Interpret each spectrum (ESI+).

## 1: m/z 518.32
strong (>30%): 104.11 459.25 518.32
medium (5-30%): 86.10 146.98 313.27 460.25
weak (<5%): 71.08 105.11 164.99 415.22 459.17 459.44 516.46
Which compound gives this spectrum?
A weak lead: LPC 16:0, C24H50NO7P, [M+Na]+. Confidence 0.70. Observed at 3.9 min.

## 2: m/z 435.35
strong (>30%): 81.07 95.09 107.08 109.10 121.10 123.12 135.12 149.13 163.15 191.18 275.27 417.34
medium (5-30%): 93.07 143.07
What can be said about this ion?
Ion formula probably C27H47O4+. Confidence 0.80. Observed at 4.5 min.

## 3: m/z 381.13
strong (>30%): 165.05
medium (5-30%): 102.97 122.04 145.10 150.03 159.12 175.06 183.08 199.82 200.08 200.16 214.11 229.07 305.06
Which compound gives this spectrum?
Likely formula C22H20O6 ([M+H]+, ion C22H21O6+). Confidence 0.74. Observed at 2.8 min.

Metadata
Instrument: Maxis II HD Bruker q-TOF
Study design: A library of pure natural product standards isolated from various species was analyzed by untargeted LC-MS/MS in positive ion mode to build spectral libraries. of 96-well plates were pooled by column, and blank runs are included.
Run type: standard
Study: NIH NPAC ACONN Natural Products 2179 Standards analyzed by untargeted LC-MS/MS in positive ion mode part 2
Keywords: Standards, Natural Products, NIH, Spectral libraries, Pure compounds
